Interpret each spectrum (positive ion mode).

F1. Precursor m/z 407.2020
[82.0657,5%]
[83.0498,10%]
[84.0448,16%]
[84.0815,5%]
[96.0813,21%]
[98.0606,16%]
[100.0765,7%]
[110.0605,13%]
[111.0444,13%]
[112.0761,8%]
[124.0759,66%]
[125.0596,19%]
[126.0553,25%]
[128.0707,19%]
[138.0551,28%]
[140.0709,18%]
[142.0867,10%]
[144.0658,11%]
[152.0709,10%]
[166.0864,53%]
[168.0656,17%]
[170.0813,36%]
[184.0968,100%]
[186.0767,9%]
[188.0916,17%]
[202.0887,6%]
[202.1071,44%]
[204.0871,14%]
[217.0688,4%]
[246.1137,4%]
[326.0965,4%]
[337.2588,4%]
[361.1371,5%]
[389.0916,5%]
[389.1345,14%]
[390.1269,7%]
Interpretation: Ion C17H31N2O9+, likely [M+H]+ of C17H30N2O9; structure open. (p = 0.85). RT = 0.9 min.
Peaks:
246.1137: C14H16NO3+ loss of C3H15NO6
204.0871: C8H14NO5+
188.0916: C8H14NO4+
186.0767: C8H12NO4+
184.0968: C9H14NO3+
170.0813: C8H12NO3+
168.0656: C8H10NO3+
166.0864: C9H12NO2+
152.0709: C8H10NO2+
144.0658: C6H10NO3+
142.0867: C7H12NO2+
140.0709: C7H10NO2+
138.0551: C7H8NO2+
128.0707: C6H10NO2+
126.0553: C6H8NO2+
125.0596: C7H9O2+
124.0759: C7H10NO+
112.0761: C6H10NO+
111.0444: C6H7O2+
110.0605: C6H8NO+
100.0765: C5H10NO+
98.0606: C5H8NO+
96.0813: C6H10N+
84.0815: C5H10N+
84.0448: C4H6NO+
83.0498: C5H7O+
82.0657: C5H8N+

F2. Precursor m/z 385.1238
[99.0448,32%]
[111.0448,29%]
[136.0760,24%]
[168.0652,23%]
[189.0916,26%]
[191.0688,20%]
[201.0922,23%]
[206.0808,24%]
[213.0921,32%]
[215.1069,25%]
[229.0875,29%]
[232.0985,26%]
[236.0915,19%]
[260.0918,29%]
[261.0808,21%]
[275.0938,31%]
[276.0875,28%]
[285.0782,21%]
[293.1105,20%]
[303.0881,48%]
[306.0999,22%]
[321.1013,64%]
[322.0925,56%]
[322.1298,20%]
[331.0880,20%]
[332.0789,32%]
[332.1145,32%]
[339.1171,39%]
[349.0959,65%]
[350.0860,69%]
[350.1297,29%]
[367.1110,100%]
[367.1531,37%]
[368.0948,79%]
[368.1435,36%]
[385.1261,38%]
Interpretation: Ion formula probably C16H21N2O9+. Another ion of the same compound would help confirm this. RT = 1.1 min

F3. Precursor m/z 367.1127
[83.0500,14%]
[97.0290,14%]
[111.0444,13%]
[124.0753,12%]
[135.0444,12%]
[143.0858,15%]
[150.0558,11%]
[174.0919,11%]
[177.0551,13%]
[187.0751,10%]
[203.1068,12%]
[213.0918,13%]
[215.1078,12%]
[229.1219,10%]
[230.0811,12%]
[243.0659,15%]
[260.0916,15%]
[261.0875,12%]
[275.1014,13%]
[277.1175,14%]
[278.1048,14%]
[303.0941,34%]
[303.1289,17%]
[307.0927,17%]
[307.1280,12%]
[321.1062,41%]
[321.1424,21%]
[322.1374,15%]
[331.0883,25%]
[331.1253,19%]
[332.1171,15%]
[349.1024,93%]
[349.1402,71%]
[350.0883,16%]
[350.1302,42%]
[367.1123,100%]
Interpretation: Losses from the precursor: NH3 to 350.0883, H2O to 349.1024, C2H4O2 to 307.0927. Fragments with one fitting formula: 143.0858 C11H11+, 111.0444 C6H7O2+, 97.0290 C5H5O2+, 83.0500 C5H7O+. RT = 1.4 min

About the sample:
Source given for the study: environmental samples
Instrument: Q Exactive
Preparation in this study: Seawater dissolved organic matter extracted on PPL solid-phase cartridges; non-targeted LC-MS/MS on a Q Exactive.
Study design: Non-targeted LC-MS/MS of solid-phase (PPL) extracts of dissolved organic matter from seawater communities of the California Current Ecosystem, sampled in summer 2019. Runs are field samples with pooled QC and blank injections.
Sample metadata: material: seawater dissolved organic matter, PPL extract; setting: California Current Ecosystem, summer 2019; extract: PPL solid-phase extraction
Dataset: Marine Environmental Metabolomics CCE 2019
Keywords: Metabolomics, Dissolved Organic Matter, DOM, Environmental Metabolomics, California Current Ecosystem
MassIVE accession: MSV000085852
